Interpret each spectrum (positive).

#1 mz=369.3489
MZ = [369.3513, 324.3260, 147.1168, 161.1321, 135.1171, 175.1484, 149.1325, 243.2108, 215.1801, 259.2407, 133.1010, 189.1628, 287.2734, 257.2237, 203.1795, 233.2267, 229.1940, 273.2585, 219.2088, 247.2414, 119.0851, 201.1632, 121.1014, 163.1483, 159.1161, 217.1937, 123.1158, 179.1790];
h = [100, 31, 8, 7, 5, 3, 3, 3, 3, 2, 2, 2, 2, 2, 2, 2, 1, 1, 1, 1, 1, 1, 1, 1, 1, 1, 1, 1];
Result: Composition C27H45+; not identified further. RT = 4.9 min

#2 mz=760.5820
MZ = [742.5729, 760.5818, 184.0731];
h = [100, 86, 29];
assignment = ["C42H81NO7P+ loss of H2O", "C42H83NO8P+ (precursor)", ""]
Result: Best ion formula, uncertain: C42H83NO8P+. RT = 4.9 min

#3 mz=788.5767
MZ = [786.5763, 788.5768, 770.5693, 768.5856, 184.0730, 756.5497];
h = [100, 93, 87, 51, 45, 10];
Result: Losses from the precursor: H2O to 770.5693, CH4O to 756.5497. RT = 5.0 min

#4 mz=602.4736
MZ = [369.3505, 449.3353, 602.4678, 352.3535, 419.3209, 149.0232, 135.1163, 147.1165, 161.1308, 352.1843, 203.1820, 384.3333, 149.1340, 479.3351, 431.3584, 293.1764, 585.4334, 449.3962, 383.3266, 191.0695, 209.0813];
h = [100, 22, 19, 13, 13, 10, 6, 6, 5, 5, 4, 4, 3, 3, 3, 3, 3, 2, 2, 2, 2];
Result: By mass alone: 147.1165 C11H15+, 135.1163 C10H15+. RT = 5.1 min

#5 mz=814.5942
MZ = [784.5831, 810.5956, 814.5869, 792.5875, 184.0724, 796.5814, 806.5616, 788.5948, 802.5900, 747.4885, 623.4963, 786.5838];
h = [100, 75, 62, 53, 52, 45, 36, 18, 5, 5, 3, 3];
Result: Losses from the precursor: H2O to 796.5814, CH2O to 784.5831. RT = 5.2 min

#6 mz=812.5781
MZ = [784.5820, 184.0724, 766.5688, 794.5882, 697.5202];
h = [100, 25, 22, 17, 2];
assignment = ["C44H83NO8P+ loss of CO", "", "C44H81NO7P+ loss of CH2O2", "", ""]
Result: C45H83NO9P+; most likely C45H82NO9P as [M+H]+. No structure assigned. RT = 5.2 min

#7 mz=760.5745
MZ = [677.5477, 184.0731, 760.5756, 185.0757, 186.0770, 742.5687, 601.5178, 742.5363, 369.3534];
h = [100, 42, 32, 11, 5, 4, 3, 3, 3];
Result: Best ion formula, uncertain: C42H81NO8P+. The selected precursor is its M+2 isotope peak. RT = 5.3 min

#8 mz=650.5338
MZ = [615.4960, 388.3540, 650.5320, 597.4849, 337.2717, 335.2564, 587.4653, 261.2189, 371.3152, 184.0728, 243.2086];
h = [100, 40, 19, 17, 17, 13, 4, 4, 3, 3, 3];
assignment = ["C39H67O5+ loss of H2O + NH3", "", "C39H72NO6+ (precursor)", "C39H65O4+ loss of 2 H2O + NH3", "C21H37O3+", "C21H35O3+", "C37H63O5+ loss of C2H9NO", "", "", "", ""]
Result: C39H72NO6+; most likely C39H68O6 as [M+NH4]+. No structure assigned. Class: Glycerolipids. RT = 5.5 min

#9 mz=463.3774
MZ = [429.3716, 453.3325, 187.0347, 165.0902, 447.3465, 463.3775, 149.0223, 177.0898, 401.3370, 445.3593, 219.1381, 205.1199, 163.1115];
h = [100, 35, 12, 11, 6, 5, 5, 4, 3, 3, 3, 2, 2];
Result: Best ion formula, uncertain: C29H51O4+. RT = 5.5 min

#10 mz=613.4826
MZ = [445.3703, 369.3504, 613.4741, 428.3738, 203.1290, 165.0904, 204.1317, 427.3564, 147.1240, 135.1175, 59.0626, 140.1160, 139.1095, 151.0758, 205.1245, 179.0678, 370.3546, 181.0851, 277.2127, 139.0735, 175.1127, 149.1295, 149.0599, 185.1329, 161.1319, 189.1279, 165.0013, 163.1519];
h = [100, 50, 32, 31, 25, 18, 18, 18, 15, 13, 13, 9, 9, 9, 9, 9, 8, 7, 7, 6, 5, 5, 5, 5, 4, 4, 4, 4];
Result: By mass alone: 151.0758 C9H11O2+, 147.1240 C5H15N4O+, 135.1175 C10H15+. RT = 5.6 min

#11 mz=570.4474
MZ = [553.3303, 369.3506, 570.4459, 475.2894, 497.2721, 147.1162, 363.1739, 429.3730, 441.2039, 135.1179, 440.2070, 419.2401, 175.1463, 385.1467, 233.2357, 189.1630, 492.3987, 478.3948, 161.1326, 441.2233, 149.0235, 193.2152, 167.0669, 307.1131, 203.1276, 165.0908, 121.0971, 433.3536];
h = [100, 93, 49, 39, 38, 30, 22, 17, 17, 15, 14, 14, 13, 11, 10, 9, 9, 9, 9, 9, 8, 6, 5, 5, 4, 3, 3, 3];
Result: By mass alone: 161.1326 C12H17+, 147.1162 C11H15+. RT = 5.7 min

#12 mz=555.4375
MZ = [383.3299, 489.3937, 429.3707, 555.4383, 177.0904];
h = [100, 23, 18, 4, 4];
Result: Tentative formulas, best first: C36H59O4+ (96% of fragment height). Under C36H59O4+: fragments: 489.3937 C31H53O4+, 429.3707 C29H49O2+, 383.3299 C27H43O+. RT = 5.8 min

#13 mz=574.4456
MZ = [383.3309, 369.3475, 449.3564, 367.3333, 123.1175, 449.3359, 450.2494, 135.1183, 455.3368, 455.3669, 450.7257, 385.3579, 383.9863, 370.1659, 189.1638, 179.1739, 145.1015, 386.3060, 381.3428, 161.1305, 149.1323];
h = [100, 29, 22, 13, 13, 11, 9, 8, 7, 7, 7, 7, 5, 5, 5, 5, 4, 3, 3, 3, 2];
assignment = ["C27H43O+", "", "", "C27H43+", "C9H15+", "", "", "", "", "C34H47+", "", "", "", "", "C14H21+", "", "C11H13+", "", "", "", ""]
Result: Best ion formula, uncertain: C35H60NO5+. RT = 5.8 min

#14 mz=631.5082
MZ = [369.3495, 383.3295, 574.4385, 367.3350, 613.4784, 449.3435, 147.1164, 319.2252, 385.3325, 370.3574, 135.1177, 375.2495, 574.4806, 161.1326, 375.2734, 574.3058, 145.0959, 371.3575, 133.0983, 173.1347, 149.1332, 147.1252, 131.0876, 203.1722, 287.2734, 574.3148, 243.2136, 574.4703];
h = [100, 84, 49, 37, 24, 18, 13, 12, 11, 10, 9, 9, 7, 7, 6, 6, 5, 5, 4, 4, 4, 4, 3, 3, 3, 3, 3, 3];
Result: By mass alone: 161.1326 C12H17+, 147.1164 C11H15+. RT = 5.8 min

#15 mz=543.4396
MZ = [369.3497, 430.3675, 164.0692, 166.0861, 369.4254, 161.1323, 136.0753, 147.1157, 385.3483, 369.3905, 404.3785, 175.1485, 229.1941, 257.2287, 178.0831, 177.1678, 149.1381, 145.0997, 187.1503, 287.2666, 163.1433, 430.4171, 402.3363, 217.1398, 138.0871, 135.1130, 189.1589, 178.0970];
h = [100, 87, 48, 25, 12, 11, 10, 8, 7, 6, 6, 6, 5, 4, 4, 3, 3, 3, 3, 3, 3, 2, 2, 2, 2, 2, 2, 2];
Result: Best ion formula, uncertain: C35H59O4+. Much of the strong signal is not assigned to this ion. RT = 6.3 min

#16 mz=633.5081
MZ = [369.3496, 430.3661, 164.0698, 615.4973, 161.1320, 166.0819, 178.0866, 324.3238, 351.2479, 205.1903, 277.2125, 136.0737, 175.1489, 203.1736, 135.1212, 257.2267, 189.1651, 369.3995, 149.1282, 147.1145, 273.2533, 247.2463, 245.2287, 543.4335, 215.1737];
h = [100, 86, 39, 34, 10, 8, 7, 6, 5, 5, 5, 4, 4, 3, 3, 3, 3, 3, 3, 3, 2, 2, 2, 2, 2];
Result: Losses from the precursor: H2O to 615.4973. By mass alone: 161.1320 C12H17+. RT = 6.3 min

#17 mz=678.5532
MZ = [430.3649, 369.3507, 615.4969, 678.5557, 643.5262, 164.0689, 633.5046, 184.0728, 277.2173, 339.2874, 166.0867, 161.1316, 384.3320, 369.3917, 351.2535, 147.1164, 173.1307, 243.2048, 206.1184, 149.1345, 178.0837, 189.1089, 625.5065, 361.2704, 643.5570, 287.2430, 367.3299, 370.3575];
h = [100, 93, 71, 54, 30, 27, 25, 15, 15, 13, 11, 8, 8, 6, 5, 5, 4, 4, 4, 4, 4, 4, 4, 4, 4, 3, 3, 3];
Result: By mass alone: 166.0867 C9H12NO2+, 161.1316 C12H17+. RT = 6.3 min

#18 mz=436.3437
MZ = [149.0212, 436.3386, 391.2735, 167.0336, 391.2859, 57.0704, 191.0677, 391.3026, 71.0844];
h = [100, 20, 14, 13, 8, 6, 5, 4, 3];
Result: Best ion formula, uncertain: C26H46NO4+. A better scan would help confirm this. Much of the strong signal is not assigned to this ion. RT = 6.3 min

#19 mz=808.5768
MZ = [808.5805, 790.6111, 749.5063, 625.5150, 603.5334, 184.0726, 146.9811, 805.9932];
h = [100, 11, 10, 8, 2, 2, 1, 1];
assignment = ["C44H84NNaO8P+ (precursor)", "", "C41H75NaO8P+ loss of C3H9N", "", "", "", "C2H5NaO4P+", ""]
Result: Best ion formula, uncertain: C44H84NNaO8P+. RT = 7.2 min

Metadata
Sample origin: Homo sapiens
Study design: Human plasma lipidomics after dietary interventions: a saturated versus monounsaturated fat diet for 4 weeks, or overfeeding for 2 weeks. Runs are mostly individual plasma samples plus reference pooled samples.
Material: plasma
Dataset: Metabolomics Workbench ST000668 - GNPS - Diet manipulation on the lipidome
